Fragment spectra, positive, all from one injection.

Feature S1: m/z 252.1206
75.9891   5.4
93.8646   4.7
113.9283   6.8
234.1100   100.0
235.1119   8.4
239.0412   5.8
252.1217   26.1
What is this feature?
Best ion formula, uncertain: C11H19NNaO4+. Observed at 2.2 min.
Peak assignments: m/z 234.1100 C11H17NNaO3+ | m/z 252.1217 C11H19NNaO4+ (precursor)

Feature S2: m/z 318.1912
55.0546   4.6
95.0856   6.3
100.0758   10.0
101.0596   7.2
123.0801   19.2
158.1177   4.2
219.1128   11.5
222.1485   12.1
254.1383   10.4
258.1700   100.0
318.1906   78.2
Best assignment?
Best ion formula, uncertain: C15H28NO6+. Observed at 2.2 min.
Peak assignments: m/z 55.0546 C4H7+ | m/z 95.0856 C7H11+ | m/z 100.0758 C5H10NO+ | m/z 101.0596 C5H9O2+ | m/z 123.0801 C8H11O+ | m/z 158.1177 C8H16NO2+ | m/z 222.1485 C13H20NO2+ | m/z 254.1383 C13H20NO4+ | m/z 258.1700 C13H24NO4+ | m/z 318.1906 C15H28NO6+ (precursor)

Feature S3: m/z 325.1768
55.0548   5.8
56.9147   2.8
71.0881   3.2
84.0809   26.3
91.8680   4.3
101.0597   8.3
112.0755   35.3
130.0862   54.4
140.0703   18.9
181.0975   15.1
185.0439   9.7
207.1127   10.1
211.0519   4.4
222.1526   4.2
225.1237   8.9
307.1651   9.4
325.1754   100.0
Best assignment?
Best ion formula, uncertain: C16H25N2O5+. Observed at 2.4 min.
Peak assignments: m/z 55.0548 C4H7+ | m/z 84.0809 C5H10N+ | m/z 101.0597 C5H9O2+ | m/z 112.0755 C6H10NO+ | m/z 130.0862 C6H12NO2+ | m/z 140.0703 C7H10NO2+ | m/z 181.0975 C9H13N2O2+ | m/z 185.0439 C8H9O5+ | m/z 207.1127 C11H15N2O2+ | m/z 225.1237 C11H17N2O3+ | m/z 307.1651 C16H23N2O4+ | m/z 325.1754 C16H25N2O5+ (precursor)

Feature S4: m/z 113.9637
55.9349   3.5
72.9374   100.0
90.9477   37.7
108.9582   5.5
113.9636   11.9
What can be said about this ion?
Probably not a sample metabolite as such: iron adduct ion, FeC2H4NO+. Observed at 2.5 min.

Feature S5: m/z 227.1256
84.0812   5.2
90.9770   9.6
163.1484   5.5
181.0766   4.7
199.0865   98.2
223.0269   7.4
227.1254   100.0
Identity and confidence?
Low-mass fragments fit 84.0812 C5H10N+. Formula: undetermined. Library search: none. Observed at 2.6 min.

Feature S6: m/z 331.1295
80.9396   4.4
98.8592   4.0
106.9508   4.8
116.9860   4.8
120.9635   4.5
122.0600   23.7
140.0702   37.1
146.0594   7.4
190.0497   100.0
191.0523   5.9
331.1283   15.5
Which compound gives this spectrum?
Low-mass fragments fit 122.0600 C7H8NO+. Formula candidates: C17H19N2O5+, score 0.10. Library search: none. Observed at 2.2 min.

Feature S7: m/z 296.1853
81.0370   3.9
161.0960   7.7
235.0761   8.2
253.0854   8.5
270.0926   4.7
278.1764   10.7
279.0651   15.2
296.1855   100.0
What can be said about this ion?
Best ion formula, uncertain: C16H26NO4+. A better scan would help confirm this. Observed at 2.4 min.

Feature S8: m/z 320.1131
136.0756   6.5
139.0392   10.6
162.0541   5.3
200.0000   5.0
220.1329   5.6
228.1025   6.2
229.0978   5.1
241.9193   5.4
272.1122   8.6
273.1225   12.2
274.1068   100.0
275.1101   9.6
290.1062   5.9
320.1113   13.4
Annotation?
Ion C16H18NO6+, likely [M+H]+ of C16H17NO6; structure open. Observed at 2.5 min.
Peak assignments: m/z 136.0756 C8H10NO+ | m/z 139.0392 C7H7O3+ | m/z 162.0541 C9H8NO2+ | m/z 220.1329 C13H18NO2+ | m/z 228.1025 C14H14NO2+ | m/z 274.1068 C15H16NO4+ | m/z 320.1113 C16H18NO6+ (precursor)

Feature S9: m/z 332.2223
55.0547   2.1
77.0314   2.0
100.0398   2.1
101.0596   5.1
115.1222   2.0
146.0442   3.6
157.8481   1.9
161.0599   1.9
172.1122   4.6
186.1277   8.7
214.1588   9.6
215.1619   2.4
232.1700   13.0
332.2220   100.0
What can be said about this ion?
Best ion formula, uncertain: C20H30NO3+. A better scan would help confirm this. Observed at 2.4 min.
Peak assignments: m/z 55.0547 C4H7+ | m/z 100.0398 C4H6NO2+ | m/z 101.0596 C5H9O2+ | m/z 161.0599 C10H9O2+ | m/z 172.1122 C12H14N+ | m/z 186.1277 C13H16N+ | m/z 214.1588 C15H20N+ | m/z 232.1700 C15H22NO+ | m/z 332.2220 C20H30NO3+ (precursor)

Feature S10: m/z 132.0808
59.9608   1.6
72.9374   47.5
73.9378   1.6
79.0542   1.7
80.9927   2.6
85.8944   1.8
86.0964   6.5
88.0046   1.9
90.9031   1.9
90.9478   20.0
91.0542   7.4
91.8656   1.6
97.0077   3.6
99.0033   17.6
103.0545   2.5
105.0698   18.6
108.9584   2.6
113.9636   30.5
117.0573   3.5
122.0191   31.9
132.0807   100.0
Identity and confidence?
Best ion formula, uncertain: C9H10N+. Some main peaks are unassigned, so the spectrum may be mixed. Observed at 2.5 min.

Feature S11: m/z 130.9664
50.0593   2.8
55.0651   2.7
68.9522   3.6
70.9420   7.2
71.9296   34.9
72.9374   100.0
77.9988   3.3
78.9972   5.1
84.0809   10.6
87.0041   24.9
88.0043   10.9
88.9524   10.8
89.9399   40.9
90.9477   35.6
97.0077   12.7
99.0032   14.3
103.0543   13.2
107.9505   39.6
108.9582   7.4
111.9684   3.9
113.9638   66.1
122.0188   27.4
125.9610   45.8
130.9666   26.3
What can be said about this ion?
Probably not a sample metabolite as such: iron adduct ion, FeC2H5NO2+. Observed at 2.2 min.

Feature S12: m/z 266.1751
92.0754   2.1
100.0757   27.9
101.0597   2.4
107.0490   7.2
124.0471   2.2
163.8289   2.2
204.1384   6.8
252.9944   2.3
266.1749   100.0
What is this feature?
Ion C15H24NO3+, likely [M+H]+ of C15H23NO3; structure open. Observed at 2.5 min.
Peak assignments: m/z 100.0757 C5H10NO+ | m/z 101.0597 C5H9O2+ | m/z 107.0490 C7H7O+ | m/z 204.1384 C13H18NO+ | m/z 266.1749 C15H24NO3+ (precursor)

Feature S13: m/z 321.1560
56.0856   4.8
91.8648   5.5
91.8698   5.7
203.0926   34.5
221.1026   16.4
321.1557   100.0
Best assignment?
Best ion formula, uncertain: C15H21N4O4+. A better scan would help confirm this. Observed at 2.1 min.
Peak assignments: m/z 203.0926 C10H11N4O+ | m/z 221.1026 C10H13N4O2+ | m/z 321.1557 C15H21N4O4+ (precursor)

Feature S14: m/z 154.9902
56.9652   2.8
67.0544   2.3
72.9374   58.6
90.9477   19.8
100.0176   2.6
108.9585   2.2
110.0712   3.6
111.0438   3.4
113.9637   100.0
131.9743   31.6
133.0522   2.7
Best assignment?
Reads as inorganic or metal-containing ion. Observed at 2.4 min.

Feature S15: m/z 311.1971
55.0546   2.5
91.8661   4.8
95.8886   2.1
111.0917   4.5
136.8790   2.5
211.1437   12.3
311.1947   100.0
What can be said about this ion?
Low-mass fragments fit 111.0917 C6H11N2+, 55.0546 C4H7+. Formula: undetermined. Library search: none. Observed at 2.2 min.

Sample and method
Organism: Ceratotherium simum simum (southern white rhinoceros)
Instrument: Q Exactive
Preparation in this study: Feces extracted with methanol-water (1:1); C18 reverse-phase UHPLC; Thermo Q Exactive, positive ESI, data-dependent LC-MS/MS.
Run details: sex: female; setting: zoo; material: feces; latitude and longitude as deposited: 32.88 N, 117.23 W; health: healthy; extract: methanol-water (1:1); method: C18 reverse phase, positive ESI, Q Exactive
Title: SD Zoo - Rhino fecal samples 2019
Keywords: Rhino, fecal
Repository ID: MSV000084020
